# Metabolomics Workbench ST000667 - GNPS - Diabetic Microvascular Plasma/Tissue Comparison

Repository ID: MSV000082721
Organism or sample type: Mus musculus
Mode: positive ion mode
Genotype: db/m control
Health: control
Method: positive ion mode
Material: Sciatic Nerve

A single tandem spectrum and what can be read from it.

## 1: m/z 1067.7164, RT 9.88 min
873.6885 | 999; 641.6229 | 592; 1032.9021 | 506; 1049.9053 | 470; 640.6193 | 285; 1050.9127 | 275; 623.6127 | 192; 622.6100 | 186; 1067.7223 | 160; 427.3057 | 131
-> Best ion formula, uncertain: C54H103N2O18+.
Peak formulas, by exact mass: m/z 427.3057 C24H43O6+ | m/z 622.6100 C40H80NO3+ | m/z 640.6193 C44H80O2+• | m/z 873.6885 C52H93N2O8+ | m/z 1067.7223 C54H103N2O18+ precursor
